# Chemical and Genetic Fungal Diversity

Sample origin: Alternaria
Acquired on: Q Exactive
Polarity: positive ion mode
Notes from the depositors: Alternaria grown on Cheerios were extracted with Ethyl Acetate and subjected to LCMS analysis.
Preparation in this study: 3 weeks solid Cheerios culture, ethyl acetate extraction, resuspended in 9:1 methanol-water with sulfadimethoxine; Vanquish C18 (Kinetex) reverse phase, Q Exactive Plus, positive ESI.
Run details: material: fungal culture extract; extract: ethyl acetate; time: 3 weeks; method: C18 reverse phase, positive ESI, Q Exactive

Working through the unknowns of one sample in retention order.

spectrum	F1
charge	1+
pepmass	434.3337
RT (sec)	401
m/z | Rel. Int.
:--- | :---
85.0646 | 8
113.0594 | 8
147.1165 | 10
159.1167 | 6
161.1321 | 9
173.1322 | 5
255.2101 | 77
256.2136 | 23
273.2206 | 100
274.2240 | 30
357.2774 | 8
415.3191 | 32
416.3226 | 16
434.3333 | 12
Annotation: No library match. No formula scored well. Small ions: 161.1321 C12H17+, 159.1167 C12H15+, 113.0594 C6H9O2+, 85.0646 C5H9O+.

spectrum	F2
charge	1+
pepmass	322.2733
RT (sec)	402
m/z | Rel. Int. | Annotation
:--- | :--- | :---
62.0602 | 100 | C2H8NO+
67.0542 | 7 | C5H7+
69.0698 | 4 | C5H9+
81.0697 | 11 | C6H9+
83.0854 | 4 | C6H11+
93.0698 | 6 | C7H9+
95.0854 | 12 | C7H11+
107.0853 | 5 | C8H11+
109.1010 | 5 | C8H13+
121.1010 | 6 | 
135.1166 | 5 | C10H15+ (loss of C10H21NO2)
243.2104 | 6 | C18H27+ (loss of C2H9NO2)
261.2209 | 7 | C18H29O+ (loss of C2H7NO)
322.2738 | 23 | C20H36NO2+ (precursor)
Annotation: A weak lead: NAE 18:3, C20H35NO2, [M+H]+.

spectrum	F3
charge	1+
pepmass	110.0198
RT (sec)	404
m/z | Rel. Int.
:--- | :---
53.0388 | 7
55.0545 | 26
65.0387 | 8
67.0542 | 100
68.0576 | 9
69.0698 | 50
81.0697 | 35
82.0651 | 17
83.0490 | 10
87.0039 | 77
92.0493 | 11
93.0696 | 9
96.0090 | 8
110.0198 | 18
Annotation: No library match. No formula scored well. Small ions: 65.0387 C5H5+.

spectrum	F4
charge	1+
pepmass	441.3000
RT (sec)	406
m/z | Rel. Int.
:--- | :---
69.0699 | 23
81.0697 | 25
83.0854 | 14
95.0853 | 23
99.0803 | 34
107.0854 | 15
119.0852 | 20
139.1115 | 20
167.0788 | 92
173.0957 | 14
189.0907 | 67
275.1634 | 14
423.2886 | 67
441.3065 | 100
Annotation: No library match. No formula scored well. Mass differences fit H2O to 423.2886. Small ions: 139.1115 C9H15O+, 119.0852 C9H11+, 107.0854 C8H11+, 99.0803 C6H11O+, 95.0853 C7H11+, 83.0854 C6H11+, 81.0697 C6H9+, 69.0699 C5H9+.

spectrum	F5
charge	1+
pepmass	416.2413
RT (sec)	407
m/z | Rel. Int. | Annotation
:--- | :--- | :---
58.0653 | 100 | C3H8N+
134.0962 | 51 | C9H12N+
143.0812 | 28 | 
171.1487 | 20 | 
238.1544 | 19 | 
255.2103 | 23 | C19H27+ (loss of C5H7NO5)
256.1801 | 17 | 
273.2207 | 23 | C19H29O+ (loss of C5H5NO4)
312.1699 | 40 | 
313.1731 | 16 | 
346.2367 | 16 | C21H32NO3+ (loss of C3H2O2)
374.2327 | 18 | C22H32NO4+ (loss of C2H2O)
388.2473 | 37 | C23H34NO4+ (loss of CO)
416.2397 | 50 | C24H34NO5+ (precursor)
Annotation: Ion formula C24H34NO5+; adduct and structure open. A better scan would help confirm this.

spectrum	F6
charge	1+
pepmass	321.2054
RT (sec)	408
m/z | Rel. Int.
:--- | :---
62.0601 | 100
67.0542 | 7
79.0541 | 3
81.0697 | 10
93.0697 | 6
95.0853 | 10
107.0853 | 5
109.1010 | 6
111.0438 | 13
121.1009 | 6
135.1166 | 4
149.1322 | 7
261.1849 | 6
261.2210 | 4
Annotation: Ion formula C19H29O4+; adduct and structure open. Much of the strong signal is not assigned to this ion.

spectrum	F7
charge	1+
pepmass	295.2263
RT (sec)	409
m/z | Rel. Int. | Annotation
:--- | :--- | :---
67.0542 | 24 | C5H7+
69.0698 | 22 | C5H9+
71.0855 | 20 | C5H11+
79.0541 | 19 | C6H7+
81.0698 | 28 | C6H9+
93.0697 | 35 | C7H9+
95.0490 | 21 | C6H7O+
95.0854 | 18 | C7H11+
99.0803 | 18 | C6H11O+ (loss of C12H20O2)
107.0854 | 24 | C8H11+ (loss of C10H20O3)
133.1010 | 18 | 
151.1115 | 48 | C10H15O+ (loss of C8H16O2)
161.1321 | 21 | C12H17+ (loss of C6H14O3)
277.2156 | 100 | C18H29O2+ (loss of H2O)
Annotation: A weak lead: FA 18:3;O, C18H30O3, [M+H]+.

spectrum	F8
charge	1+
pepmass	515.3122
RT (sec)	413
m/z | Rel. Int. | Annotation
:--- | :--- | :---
81.0697 | 2 | C6H9+
84.0806 | 2 | C5H10N+
86.0962 | 3 | C5H12N+
138.0911 | 4 | C8H12NO+
149.1321 | 2 | C11H17+
184.0964 | 2 | C9H14NO3+
251.1749 | 5 | C14H23N2O2+
279.1698 | 3 | C15H23N2O3+
297.1801 | 6 | C15H25N2O4+
356.2211 | 29 | C22H30NO3+ (loss of C7H13NO3)
357.2246 | 4 | 
384.2161 | 5 | C23H30NO4+ (loss of C6H13NO2)
402.2264 | 6 | C23H32NO5+ (loss of C6H11NO)
515.3119 | 100 | C29H43N2O6+ (precursor)
Annotation: Ion C29H43N2O6+, likely [M+H]+ of C29H42N2O6; structure open. Class: Carboxylic acids and derivatives.

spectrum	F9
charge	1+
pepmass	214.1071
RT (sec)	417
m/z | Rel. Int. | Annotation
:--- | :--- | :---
57.0701 | 12 | C4H9+ (loss of C6H7NO4)
81.0697 | 3 | 
85.0646 | 6 | C5H9O+ (loss of C5H7NO3)
86.0962 | 6 | C5H12N+ (loss of C5H4O4)
102.0184 | 3 | 
129.0908 | 3 | 
140.0339 | 4 | C6H6NO3+ (loss of C4H10O)
154.0859 | 3 | 
172.0965 | 100 | C8H14NO3+ (loss of C2H2O)
173.0993 | 5 | 
195.0649 | 6 | 
196.0963 | 7 | C10H14NO3+ (loss of H2O)
197.1322 | 3 | 
214.1072 | 30 | C10H16NO4+ (precursor)
Annotation: Ion C10H16NO4+, likely [M+H]+ of C10H15NO4; structure open.

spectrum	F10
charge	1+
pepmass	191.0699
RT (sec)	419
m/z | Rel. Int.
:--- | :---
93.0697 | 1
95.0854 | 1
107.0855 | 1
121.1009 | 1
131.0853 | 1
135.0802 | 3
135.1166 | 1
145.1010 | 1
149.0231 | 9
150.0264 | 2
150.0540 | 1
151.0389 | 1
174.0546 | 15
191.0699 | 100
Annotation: Tentative composition C11H11O3+. A better scan would help confirm this.

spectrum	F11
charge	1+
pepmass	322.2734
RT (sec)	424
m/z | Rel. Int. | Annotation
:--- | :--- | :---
62.0602 | 100 | C2H8NO+
67.0542 | 8 | C5H7+
81.0698 | 12 | C6H9+
93.0697 | 6 | C7H9+
95.0854 | 12 | C7H11+
107.0853 | 6 | C8H11+
109.1010 | 6 | C8H13+
121.1010 | 7 | 
135.1166 | 5 | C10H15+ (loss of C10H21NO2)
149.1321 | 4 | C11H17+ (loss of C9H19NO2)
177.1634 | 4 | 
243.2104 | 6 | C18H27+ (loss of C2H9NO2)
261.2209 | 7 | C18H29O+ (loss of C2H7NO)
322.2742 | 23 | C20H36NO2+ (precursor)
Annotation: A weak lead: NAE 18:3, C20H35NO2, [M+H]+.

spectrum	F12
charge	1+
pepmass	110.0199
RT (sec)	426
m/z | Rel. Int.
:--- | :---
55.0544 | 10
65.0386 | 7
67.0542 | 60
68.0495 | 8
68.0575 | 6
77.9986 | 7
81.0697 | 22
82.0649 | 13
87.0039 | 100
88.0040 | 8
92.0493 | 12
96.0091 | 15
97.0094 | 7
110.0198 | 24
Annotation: Probably not a sample metabolite as such: magnesium adduct ion, MgC2H4N3O+. A better scan would help confirm this.

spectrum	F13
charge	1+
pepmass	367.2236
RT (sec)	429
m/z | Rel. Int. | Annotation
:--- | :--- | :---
177.0519 | 52 | C8H10NaO3+ (loss of C14H22)
178.0553 | 2 | 
218.0783 | 2 | 
367.2233 | 100 | C22H32NaO3+ (precursor)
Annotation: Tentative composition C22H32NaO3+. Class: Prenol lipids.
Candidates for C22H32O3 [M+Na]+, with the chance of each: Tricycloalternarene 4a, COC1CCC(=O)C2=C1OC1(C)CC=C(C(C)CCC=C(C)C)C1C2: 0.19 | Tricycloalternarene 4b, COC1CCC2=C(CC3C(C(C)CCC=C(C)C)=CCC3(C)O2)C1=O: 0.16 | other: 0.65

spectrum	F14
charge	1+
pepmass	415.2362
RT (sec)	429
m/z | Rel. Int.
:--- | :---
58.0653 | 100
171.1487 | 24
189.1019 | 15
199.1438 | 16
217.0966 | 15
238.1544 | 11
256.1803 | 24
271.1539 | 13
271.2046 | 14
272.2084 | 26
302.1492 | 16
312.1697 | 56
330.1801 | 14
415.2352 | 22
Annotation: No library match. No formula scored well. Small ions: 171.1487 C9H19N2O+, 58.0653 C3H8N+.

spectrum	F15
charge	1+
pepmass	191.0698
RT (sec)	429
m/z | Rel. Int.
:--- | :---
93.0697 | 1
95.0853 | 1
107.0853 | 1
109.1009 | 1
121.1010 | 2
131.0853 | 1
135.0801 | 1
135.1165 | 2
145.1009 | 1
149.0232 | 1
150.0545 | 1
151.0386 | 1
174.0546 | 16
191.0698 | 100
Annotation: Probably not a sample metabolite as such: calcium adduct ion, CaC5H15N2O3+.

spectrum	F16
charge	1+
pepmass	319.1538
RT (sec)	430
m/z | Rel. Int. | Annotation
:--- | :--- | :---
60.0445 | 17 | 
79.0541 | 3 | C6H7+
135.0802 | 2 | C9H11O+ (loss of C9H12O4)
171.0286 | 3 | C7H7O5+ (loss of C11H16)
177.1268 | 2 | C12H17O+ (loss of C6H6O4)
179.0334 | 4 | C9H7O4+ (loss of C9H16O)
197.0441 | 13 | C9H9O5+ (loss of C9H14)
246.0880 | 10 | C14H14O4+•
257.1531 | 8 | C17H21O2+ (loss of CH2O3)
264.0984 | 2 | C14H16O5+•
282.2783 | 4 | 
300.2888 | 3 | 
301.1426 | 12 | C18H21O4+ (loss of H2O)
319.1532 | 100 | C18H23O5+ (precursor)
Annotation: Ion C18H23O5+, likely [M+H]+ of C18H22O5; structure open.

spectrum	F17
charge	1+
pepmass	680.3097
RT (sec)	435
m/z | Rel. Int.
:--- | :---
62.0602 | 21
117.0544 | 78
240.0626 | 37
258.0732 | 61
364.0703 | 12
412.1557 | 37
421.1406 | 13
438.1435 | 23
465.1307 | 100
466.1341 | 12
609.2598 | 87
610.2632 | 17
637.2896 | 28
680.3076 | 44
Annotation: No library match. No formula scored well. Small ions: 117.0544 C5H9O3+, 62.0602 C2H8NO+.

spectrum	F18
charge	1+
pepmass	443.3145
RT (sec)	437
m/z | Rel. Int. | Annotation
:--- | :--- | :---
69.0699 | 56 | C5H9+
81.0697 | 37 | C6H9+
83.0853 | 26 | C6H11+
95.0854 | 25 | C7H11+
107.0854 | 21 | C8H11+
120.0442 | 20 | 
136.0755 | 88 | 
165.0543 | 60 | C9H9O3+
182.0809 | 100 | 
201.1634 | 35 | C15H21+
202.1668 | 42 | 
400.1852 | 21 | 
401.2506 | 25 | 
425.3071 | 20 | 
Annotation: Ion C28H43O4+, likely [M+H]+ of C28H42O4; structure open. A better scan would help confirm this.

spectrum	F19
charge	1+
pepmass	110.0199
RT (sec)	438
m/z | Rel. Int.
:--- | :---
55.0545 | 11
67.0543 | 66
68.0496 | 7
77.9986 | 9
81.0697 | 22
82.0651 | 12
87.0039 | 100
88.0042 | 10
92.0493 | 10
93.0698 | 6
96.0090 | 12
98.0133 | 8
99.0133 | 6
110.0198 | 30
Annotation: Probably not a sample metabolite as such: magnesium adduct ion, MgC2H4N3O+. A better scan would help confirm this.

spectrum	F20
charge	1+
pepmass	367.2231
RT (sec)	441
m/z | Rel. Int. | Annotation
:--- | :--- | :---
177.0518 | 86 | C8H10NaO3+ (loss of C14H22)
178.0553 | 4 | 
218.0783 | 3 | 
367.2233 | 100 | C22H32NaO3+ (precursor)
Annotation: Tentative composition C22H32NaO3+. Class: Prenol lipids.
Candidates for C22H32O3 [M+Na]+, with the chance of each: Tricycloalternarene 4a, COC1CCC(=O)C2=C1OC1(C)CC=C(C(C)CCC=C(C)C)C1C2: 0.19 | Tricycloalternarene 4b, COC1CCC2=C(CC3C(C(C)CCC=C(C)C)=CCC3(C)O2)C1=O: 0.16 | other: 0.65

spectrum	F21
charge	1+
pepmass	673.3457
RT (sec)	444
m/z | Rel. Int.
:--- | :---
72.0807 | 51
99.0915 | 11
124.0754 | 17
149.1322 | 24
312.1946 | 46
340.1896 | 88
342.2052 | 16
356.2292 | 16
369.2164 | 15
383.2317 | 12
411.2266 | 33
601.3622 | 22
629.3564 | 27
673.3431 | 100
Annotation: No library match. No formula scored well. Mass differences fit CO2 to 629.3564. Small ions: 149.1322 C11H17+, 124.0754 C7H10NO+, 99.0915 C5H11N2+, 72.0807 C4H10N+.

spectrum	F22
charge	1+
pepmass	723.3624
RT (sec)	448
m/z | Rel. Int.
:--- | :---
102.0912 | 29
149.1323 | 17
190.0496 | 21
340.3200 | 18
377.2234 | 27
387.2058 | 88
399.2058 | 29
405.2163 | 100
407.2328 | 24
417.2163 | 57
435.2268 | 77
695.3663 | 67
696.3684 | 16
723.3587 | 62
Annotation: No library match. Candidate ion formulas, none certain: C43H51N2O8+ (91% of fragment height). The first would be C43H50N2O8 as [M+H]+. If C43H51N2O8+: main product ions: 695.3663 C42H51N2O7+, 435.2268 C26H31N2O4+, 417.2163 C26H29N2O3+, 407.2328 C25H31N2O3+, 405.2163 C25H29N2O3+, 399.2058 C26H27N2O2+, 387.2058 C25H27N2O2+, 190.0496 C10H8NO3+, 149.1323 C11H17+, 102.0912 C5H12NO+. Mass differences fit CO to 695.3663.

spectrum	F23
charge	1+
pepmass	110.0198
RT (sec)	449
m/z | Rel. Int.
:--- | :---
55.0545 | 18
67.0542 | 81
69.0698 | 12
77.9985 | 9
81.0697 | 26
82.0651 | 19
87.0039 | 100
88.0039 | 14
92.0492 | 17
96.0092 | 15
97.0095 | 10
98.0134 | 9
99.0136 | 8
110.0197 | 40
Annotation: Probably not a sample metabolite as such: magnesium adduct ion, MgC2H4N3O+. A better scan would help confirm this.

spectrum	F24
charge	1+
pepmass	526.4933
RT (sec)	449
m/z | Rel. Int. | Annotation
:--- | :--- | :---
72.0807 | 3 | 
127.1115 | 4 | C8H15O+
156.1380 | 39 | C9H18NO+
170.1535 | 4 | C10H20NO+
184.1692 | 78 | C11H22NO+
185.1727 | 4 | 
200.1642 | 5 | C11H22NO2+
326.3044 | 5 | C20H40NO2+
354.3350 | 2 | 
508.4829 | 2 | 
509.4670 | 3 | C31H61N2O3+ (loss of NH3)
526.4932 | 100 | C31H64N3O3+ (precursor)
Annotation: Tentative composition C31H64N3O3+. A better scan would help confirm this.

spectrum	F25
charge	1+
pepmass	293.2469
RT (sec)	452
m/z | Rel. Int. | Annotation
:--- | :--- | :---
67.0542 | 42 | C5H7+
81.0697 | 65 | C6H9+
95.0854 | 65 | C7H11+ (loss of C12H22O2)
107.0853 | 16 | C8H11+ (loss of C11H22O2)
109.1010 | 34 | C8H13+ (loss of C11H20O2)
121.1009 | 16 | 
123.1165 | 20 | C9H15+ (loss of C10H18O2)
151.1115 | 19 | C10H15O+ (loss of C9H18O)
229.0854 | 24 | 
243.2102 | 18 | C18H27+ (loss of CH6O2)
257.0803 | 100 | 
261.2207 | 19 | C18H29O+ (loss of CH4O)
275.0908 | 36 | 
293.2469 | 21 | C19H33O2+ (precursor)
Annotation: Ion formula C19H33O2+; adduct and structure open.

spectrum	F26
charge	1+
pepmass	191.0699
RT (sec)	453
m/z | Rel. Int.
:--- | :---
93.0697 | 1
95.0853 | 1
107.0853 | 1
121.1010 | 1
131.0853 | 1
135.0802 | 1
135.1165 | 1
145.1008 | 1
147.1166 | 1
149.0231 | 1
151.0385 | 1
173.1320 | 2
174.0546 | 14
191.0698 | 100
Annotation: Ion formula C11H11O3+; adduct and structure open. May be an in-source fragment.

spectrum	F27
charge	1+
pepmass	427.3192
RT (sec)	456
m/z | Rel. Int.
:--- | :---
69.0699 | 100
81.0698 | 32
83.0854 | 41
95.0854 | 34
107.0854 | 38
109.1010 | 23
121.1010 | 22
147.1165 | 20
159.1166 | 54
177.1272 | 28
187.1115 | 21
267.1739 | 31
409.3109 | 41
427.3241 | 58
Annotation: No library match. No formula scored well. Small ions: 159.1166 C12H15+, 109.1010 C8H13+, 107.0854 C8H11+, 95.0854 C7H11+, 83.0854 C6H11+, 81.0698 C6H9+, 69.0699 C5H9+.

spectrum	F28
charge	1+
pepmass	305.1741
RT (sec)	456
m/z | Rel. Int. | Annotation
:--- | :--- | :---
81.0698 | 17 | C6H9+
93.0697 | 15 | C7H9+
95.0853 | 12 | C7H11+
107.0853 | 13 | C8H11+ (loss of C10H14O4)
113.0595 | 100 | C6H9O2+ (loss of C12H16O2)
114.0628 | 11 | 
121.1009 | 27 | 
133.1010 | 14 | 
135.1166 | 23 | C10H15+ (loss of C8H10O4)
147.1165 | 17 | 
165.0542 | 30 | C9H9O3+ (loss of C9H16O)
215.1427 | 16 | C15H19O+ (loss of C3H6O3)
263.1636 | 15 | C16H23O3+ (loss of C2H2O)
287.1639 | 64 | C18H23O3+ (loss of H2O)
Annotation: Ion formula C18H25O4+; adduct and structure open. A better scan would help confirm this.

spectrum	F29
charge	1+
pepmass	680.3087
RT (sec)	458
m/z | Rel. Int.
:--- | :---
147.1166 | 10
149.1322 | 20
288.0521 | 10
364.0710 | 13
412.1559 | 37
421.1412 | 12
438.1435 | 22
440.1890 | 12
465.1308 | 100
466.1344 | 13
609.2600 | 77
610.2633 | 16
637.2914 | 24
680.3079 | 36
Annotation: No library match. No formula scored well. Small ions: 149.1322 C11H17+.
